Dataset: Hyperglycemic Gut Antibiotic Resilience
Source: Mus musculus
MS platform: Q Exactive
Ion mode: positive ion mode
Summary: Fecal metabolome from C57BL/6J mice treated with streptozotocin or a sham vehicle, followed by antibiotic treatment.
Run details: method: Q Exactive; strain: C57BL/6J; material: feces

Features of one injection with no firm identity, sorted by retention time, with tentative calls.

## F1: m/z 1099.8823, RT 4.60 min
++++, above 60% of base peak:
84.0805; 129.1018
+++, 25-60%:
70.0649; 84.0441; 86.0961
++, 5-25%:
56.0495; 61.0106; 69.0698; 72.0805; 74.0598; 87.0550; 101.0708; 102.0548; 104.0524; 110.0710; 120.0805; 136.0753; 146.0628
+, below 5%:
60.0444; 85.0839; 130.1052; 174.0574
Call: By mass alone: 120.0805 C8H10N+, 102.0548 C4H8NO2+, 101.0708 C4H9N2O+, 87.0550 C3H7N2O+, 86.0961 C5H12N+, 84.0805 C5H10N+, 84.0441 C4H6NO+, 74.0598 C3H8NO+, 72.0805 C4H10N+, 70.0649 C4H8N+, 69.0698 C5H9+, 56.0495 C3H6N+. Often a marker: 120.0805 (phenylalanine immonium), 86.0961 (leucine or isoleucine immonium), 84.0805 (lysine or pipecolate immonium); isomers are possible. No confident formula. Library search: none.

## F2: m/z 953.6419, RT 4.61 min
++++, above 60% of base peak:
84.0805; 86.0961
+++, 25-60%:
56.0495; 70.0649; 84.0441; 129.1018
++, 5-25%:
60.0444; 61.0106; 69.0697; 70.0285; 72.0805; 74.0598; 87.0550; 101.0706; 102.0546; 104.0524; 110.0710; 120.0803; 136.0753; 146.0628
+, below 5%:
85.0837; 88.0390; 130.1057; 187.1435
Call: By mass alone: 120.0803 C8H10N+, 102.0546 C4H8NO2+, 101.0706 C4H9N2O+, 87.0550 C3H7N2O+, 86.0961 C5H12N+, 84.0805 C5H10N+, 84.0441 C4H6NO+, 74.0598 C3H8NO+, 72.0805 C4H10N+, 70.0649 C4H8N+, 70.0285 C3H4NO+, 69.0697 C5H9+, 60.0444 C2H6NO+, 56.0495 C3H6N+. Often a marker: 120.0803 (phenylalanine immonium), 86.0961 (leucine or isoleucine immonium), 84.0805 (lysine or pipecolate immonium); isomers are possible. No confident formula. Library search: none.

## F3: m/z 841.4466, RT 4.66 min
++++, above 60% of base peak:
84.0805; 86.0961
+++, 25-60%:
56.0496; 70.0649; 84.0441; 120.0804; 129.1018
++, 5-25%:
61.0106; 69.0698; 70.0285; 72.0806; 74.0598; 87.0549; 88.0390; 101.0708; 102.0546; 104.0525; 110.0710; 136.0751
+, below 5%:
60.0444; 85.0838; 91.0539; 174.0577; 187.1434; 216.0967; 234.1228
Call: By mass alone: 120.0804 C8H10N+, 102.0546 C4H8NO2+, 101.0708 C4H9N2O+, 88.0390 C3H6NO2+, 87.0549 C3H7N2O+, 86.0961 C5H12N+, 84.0805 C5H10N+, 84.0441 C4H6NO+, 74.0598 C3H8NO+, 72.0806 C4H10N+, 70.0649 C4H8N+, 70.0285 C3H4NO+, 69.0698 C5H9+, 56.0496 C3H6N+. Often a marker: 120.0804 (phenylalanine immonium), 86.0961 (leucine or isoleucine immonium), 84.0805 (lysine or pipecolate immonium); isomers are possible. No confident formula. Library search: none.

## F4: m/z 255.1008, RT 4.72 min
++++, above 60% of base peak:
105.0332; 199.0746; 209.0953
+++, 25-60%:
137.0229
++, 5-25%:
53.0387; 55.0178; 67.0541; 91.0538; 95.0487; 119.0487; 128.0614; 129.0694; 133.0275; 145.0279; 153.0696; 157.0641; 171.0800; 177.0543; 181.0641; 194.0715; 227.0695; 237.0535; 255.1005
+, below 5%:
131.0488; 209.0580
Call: [M+H]+ of C16H14O3, probably Ketoprofen, CC(C(=O)O)c1cccc(C(=O)c2ccccc2)c1. Likely class: Benzene and substituted derivatives.
Candidates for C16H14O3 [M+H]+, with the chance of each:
  Ketoprofen, CC(C(=O)O)c1cccc(C(=O)c2ccccc2)c1: 80%
  2-(9H-xanthen-2-yl)propanoic acid, CC(C(=O)O)c1ccc2c(c1)Cc1ccccc1O2: 7%
  1-(4-benzoylphenyl)-2-hydroxypropan-1-one, CC(O)C(=O)c1ccc(C(=O)c2ccccc2)cc1: 4%
  other: 9%
Peak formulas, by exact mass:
  255.1005: C16H15O3+ precursor
  227.0695: C14H11O3+ (C2H4 lost)
  209.0953: C15H13O+ (CH2O2 lost)
  209.0580: C14H9O2+ (C2H6O lost)
  199.0746: C13H11O2+ (C3H4O lost)
  181.0641: C13H9O+ (*c1cccc(C(=O)c2ccccc2)c1)
  177.0543: C10H9O3+ (*C(=O)c1cccc(C(C)C(=O)O)c1)
  171.0800: C12H11O+ (C4H4O2 lost)
  157.0641: C11H9O+ (C5H6O2 lost)
  153.0696: C12H9+
  145.0279: C9H5O2+
  137.0229: C7H5O3+
  133.0275: C8H5O2+
  131.0488: C9H7O+
  129.0694: C10H9+
  119.0487: C8H7O+
  105.0332: C7H5O+ benzoyl
  95.0487: C6H7O+
  91.0538: C7H7+ benzyl/tropylium
  67.0541: C5H7+
  55.0178: C3H3O+
  53.0387: C4H5+

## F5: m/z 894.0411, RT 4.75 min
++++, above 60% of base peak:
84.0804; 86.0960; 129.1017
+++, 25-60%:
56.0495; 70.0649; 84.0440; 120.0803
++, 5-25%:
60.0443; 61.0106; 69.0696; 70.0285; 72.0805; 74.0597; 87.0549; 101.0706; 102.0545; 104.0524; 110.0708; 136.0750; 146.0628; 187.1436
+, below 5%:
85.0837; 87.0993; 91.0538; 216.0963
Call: By mass alone: 120.0803 C8H10N+, 110.0708 C5H8N3+, 102.0545 C4H8NO2+, 101.0706 C4H9N2O+, 87.0549 C3H7N2O+, 86.0960 C5H12N+, 84.0804 C5H10N+, 84.0440 C4H6NO+, 74.0597 C3H8NO+, 72.0805 C4H10N+, 70.0649 C4H8N+, 70.0285 C3H4NO+, 69.0696 C5H9+, 60.0443 C2H6NO+, 56.0495 C3H6N+. Often a marker: 120.0803 (phenylalanine immonium), 86.0960 (leucine or isoleucine immonium), 84.0804 (lysine or pipecolate immonium); isomers are possible. No confident formula. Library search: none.

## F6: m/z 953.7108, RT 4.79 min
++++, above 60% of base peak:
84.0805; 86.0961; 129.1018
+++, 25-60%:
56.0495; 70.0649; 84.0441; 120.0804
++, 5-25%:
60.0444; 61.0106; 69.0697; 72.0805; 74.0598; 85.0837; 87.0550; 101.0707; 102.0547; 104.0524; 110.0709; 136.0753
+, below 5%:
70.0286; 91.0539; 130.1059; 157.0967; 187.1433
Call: By mass alone: 120.0804 C8H10N+, 102.0547 C4H8NO2+, 101.0707 C4H9N2O+, 87.0550 C3H7N2O+, 86.0961 C5H12N+, 84.0805 C5H10N+, 84.0441 C4H6NO+, 74.0598 C3H8NO+, 72.0805 C4H10N+, 70.0649 C4H8N+, 69.0697 C5H9+, 60.0444 C2H6NO+, 56.0495 C3H6N+. Often a marker: 120.0804 (phenylalanine immonium), 86.0961 (leucine or isoleucine immonium), 84.0805 (lysine or pipecolate immonium); isomers are possible. No confident formula. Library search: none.

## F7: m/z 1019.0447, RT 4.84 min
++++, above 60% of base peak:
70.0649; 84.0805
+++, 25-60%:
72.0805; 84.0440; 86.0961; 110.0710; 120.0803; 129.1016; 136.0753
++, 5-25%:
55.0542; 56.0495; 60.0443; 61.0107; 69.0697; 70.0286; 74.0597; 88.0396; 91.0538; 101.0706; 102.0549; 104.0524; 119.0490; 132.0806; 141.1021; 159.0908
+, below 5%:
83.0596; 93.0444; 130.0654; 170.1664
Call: By mass alone: 159.0908 C10H11N2+, 141.1021 C7H13N2O+, 132.0806 C9H10N+, 120.0803 C8H10N+, 102.0549 C4H8NO2+, 101.0706 C4H9N2O+, 91.0538 C7H7+, 88.0396 C3H6NO2+, 86.0961 C5H12N+, 84.0805 C5H10N+, 84.0440 C4H6NO+, 74.0597 C3H8NO+, 72.0805 C4H10N+, 70.0649 C4H8N+, 70.0286 C3H4NO+, 69.0697 C5H9+, 60.0443 C2H6NO+, 56.0495 C3H6N+, 55.0542 C4H7+. Often a marker: 120.0803 (phenylalanine immonium), 86.0961 (leucine or isoleucine immonium), 84.0805 (lysine or pipecolate immonium); isomers are possible. No confident formula. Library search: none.

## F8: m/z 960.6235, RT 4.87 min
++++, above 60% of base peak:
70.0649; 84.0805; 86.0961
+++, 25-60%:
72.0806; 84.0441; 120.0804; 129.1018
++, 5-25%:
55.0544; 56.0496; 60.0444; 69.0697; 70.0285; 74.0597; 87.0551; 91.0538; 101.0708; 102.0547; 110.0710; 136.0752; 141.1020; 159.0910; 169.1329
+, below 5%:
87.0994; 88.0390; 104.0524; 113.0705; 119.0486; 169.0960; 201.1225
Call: By mass alone: 159.0910 C10H11N2+, 141.1020 C7H13N2O+, 120.0804 C8H10N+, 102.0547 C4H8NO2+, 101.0708 C4H9N2O+, 91.0538 C7H7+, 87.0551 C3H7N2O+, 86.0961 C5H12N+, 84.0805 C5H10N+, 84.0441 C4H6NO+, 74.0597 C3H8NO+, 72.0806 C4H10N+, 70.0649 C4H8N+, 70.0285 C3H4NO+, 69.0697 C5H9+, 60.0444 C2H6NO+, 56.0496 C3H6N+, 55.0544 C4H7+. Often a marker: 120.0804 (phenylalanine immonium), 86.0961 (leucine or isoleucine immonium), 84.0805 (lysine or pipecolate immonium); isomers are possible. No confident formula. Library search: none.

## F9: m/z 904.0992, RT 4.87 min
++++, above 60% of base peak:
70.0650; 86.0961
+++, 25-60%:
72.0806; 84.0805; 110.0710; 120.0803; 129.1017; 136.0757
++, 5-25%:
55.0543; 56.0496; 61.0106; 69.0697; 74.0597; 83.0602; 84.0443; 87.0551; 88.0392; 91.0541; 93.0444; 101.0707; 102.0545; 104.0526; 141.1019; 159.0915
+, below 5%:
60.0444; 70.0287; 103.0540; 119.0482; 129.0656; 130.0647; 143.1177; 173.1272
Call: By mass alone: 159.0915 C10H11N2+, 136.0757 C8H10NO+, 120.0803 C8H10N+, 102.0545 C4H8NO2+, 101.0707 C4H9N2O+, 93.0444 C5H5N2+, 91.0541 C7H7+, 88.0392 C3H6NO2+, 87.0551 C3H7N2O+, 86.0961 C5H12N+, 84.0805 C5H10N+, 84.0443 C4H6NO+, 83.0602 C4H7N2+, 74.0597 C3H8NO+, 72.0806 C4H10N+, 70.0650 C4H8N+, 69.0697 C5H9+, 56.0496 C3H6N+, 55.0543 C4H7+. Often a marker: 136.0757 (tyrosine immonium), 120.0803 (phenylalanine immonium), 86.0961 (leucine or isoleucine immonium); isomers are possible. No confident formula. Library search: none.

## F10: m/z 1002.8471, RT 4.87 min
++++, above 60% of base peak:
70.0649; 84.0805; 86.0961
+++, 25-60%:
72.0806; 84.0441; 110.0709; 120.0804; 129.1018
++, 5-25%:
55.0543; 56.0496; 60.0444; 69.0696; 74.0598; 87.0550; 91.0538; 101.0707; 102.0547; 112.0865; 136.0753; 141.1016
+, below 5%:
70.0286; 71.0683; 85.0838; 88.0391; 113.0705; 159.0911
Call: By mass alone: 120.0804 C8H10N+, 112.0865 C5H10N3+, 102.0547 C4H8NO2+, 101.0707 C4H9N2O+, 91.0538 C7H7+, 87.0550 C3H7N2O+, 86.0961 C5H12N+, 84.0805 C5H10N+, 84.0441 C4H6NO+, 74.0598 C3H8NO+, 72.0806 C4H10N+, 70.0649 C4H8N+, 69.0696 C5H9+, 60.0444 C2H6NO+, 56.0496 C3H6N+, 55.0543 C4H7+. Often a marker: 120.0804 (phenylalanine immonium), 86.0961 (leucine or isoleucine immonium), 84.0805 (lysine or pipecolate immonium); isomers are possible. No confident formula. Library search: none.

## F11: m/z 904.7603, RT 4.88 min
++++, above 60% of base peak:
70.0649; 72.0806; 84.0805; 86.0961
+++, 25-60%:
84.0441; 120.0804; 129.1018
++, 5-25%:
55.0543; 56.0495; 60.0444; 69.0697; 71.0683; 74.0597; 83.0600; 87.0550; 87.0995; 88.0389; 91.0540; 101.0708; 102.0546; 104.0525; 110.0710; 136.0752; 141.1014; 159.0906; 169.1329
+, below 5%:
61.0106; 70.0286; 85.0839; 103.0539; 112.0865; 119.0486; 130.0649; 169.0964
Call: By mass alone: 159.0906 C10H11N2+, 120.0804 C8H10N+, 102.0546 C4H8NO2+, 101.0708 C4H9N2O+, 91.0540 C7H7+, 88.0389 C3H6NO2+, 87.0550 C3H7N2O+, 86.0961 C5H12N+, 84.0805 C5H10N+, 84.0441 C4H6NO+, 83.0600 C4H7N2+, 74.0597 C3H8NO+, 72.0806 C4H10N+, 70.0649 C4H8N+, 69.0697 C5H9+, 60.0444 C2H6NO+, 56.0495 C3H6N+, 55.0543 C4H7+. Often a marker: 120.0804 (phenylalanine immonium), 86.0961 (leucine or isoleucine immonium), 84.0805 (lysine or pipecolate immonium); isomers are possible. No confident formula. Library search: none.

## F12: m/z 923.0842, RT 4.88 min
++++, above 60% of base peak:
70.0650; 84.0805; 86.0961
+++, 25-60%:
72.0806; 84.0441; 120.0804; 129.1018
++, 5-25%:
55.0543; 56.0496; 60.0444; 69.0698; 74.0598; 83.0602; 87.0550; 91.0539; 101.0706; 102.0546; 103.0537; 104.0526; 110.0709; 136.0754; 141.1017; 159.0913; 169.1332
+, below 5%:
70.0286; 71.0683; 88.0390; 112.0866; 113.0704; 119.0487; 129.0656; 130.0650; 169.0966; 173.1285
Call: By mass alone: 159.0913 C10H11N2+, 136.0754 C8H10NO+, 120.0804 C8H10N+, 103.0537 C8H7+, 102.0546 C4H8NO2+, 101.0706 C4H9N2O+, 91.0539 C7H7+, 87.0550 C3H7N2O+, 86.0961 C5H12N+, 84.0805 C5H10N+, 84.0441 C4H6NO+, 83.0602 C4H7N2+, 74.0598 C3H8NO+, 72.0806 C4H10N+, 70.0650 C4H8N+, 69.0698 C5H9+, 60.0444 C2H6NO+, 56.0496 C3H6N+, 55.0543 C4H7+. Often a marker: 136.0754 (tyrosine immonium), 120.0804 (phenylalanine immonium), 86.0961 (leucine or isoleucine immonium); isomers are possible. No confident formula. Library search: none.

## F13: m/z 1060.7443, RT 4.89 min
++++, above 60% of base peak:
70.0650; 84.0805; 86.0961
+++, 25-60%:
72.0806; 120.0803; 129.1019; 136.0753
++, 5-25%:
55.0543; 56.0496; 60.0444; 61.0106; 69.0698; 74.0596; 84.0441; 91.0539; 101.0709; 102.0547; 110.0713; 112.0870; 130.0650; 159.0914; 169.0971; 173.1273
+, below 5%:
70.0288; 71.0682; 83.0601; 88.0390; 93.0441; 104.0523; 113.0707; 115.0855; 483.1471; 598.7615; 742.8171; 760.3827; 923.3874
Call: By mass alone: 159.0914 C10H11N2+, 130.0650 C9H8N+, 120.0803 C8H10N+, 102.0547 C4H8NO2+, 101.0709 C4H9N2O+, 91.0539 C7H7+, 86.0961 C5H12N+, 84.0805 C5H10N+, 84.0441 C4H6NO+, 74.0596 C3H8NO+, 72.0806 C4H10N+, 70.0650 C4H8N+, 69.0698 C5H9+, 60.0444 C2H6NO+, 56.0496 C3H6N+, 55.0543 C4H7+. Often a marker: 120.0803 (phenylalanine immonium), 86.0961 (leucine or isoleucine immonium), 84.0805 (lysine or pipecolate immonium); isomers are possible. No confident formula. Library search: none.

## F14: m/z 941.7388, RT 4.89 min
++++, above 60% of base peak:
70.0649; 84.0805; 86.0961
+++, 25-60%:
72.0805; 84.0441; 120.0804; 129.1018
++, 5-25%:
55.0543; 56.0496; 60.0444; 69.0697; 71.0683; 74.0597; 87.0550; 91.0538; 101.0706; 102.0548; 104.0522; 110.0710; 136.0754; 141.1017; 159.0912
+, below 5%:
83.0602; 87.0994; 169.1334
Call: By mass alone: 159.0912 C10H11N2+, 136.0754 C8H10NO+, 120.0804 C8H10N+, 102.0548 C4H8NO2+, 101.0706 C4H9N2O+, 91.0538 C7H7+, 87.0550 C3H7N2O+, 86.0961 C5H12N+, 84.0805 C5H10N+, 84.0441 C4H6NO+, 74.0597 C3H8NO+, 72.0805 C4H10N+, 70.0649 C4H8N+, 69.0697 C5H9+, 60.0444 C2H6NO+, 56.0496 C3H6N+, 55.0543 C4H7+. Often a marker: 136.0754 (tyrosine immonium), 120.0804 (phenylalanine immonium), 86.0961 (leucine or isoleucine immonium); isomers are possible. No confident formula. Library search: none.

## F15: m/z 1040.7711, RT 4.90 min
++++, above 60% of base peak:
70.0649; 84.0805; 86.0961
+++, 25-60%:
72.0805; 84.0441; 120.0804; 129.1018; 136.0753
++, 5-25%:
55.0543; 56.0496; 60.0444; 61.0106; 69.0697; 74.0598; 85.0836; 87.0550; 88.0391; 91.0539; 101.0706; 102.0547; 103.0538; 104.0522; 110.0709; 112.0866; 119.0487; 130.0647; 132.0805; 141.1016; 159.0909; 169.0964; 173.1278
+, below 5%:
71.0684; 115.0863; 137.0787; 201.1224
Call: By mass alone: 159.0909 C10H11N2+, 132.0805 C9H10N+, 130.0647 C9H8N+, 120.0804 C8H10N+, 103.0538 C8H7+, 102.0547 C4H8NO2+, 101.0706 C4H9N2O+, 91.0539 C7H7+, 88.0391 C3H6NO2+, 87.0550 C3H7N2O+, 86.0961 C5H12N+, 84.0805 C5H10N+, 84.0441 C4H6NO+, 74.0598 C3H8NO+, 72.0805 C4H10N+, 70.0649 C4H8N+, 69.0697 C5H9+, 60.0444 C2H6NO+, 56.0496 C3H6N+, 55.0543 C4H7+. Often a marker: 159.0909 (tryptophan immonium), 120.0804 (phenylalanine immonium), 91.0539 (benzyl or tropylium); isomers are possible. No confident formula. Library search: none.
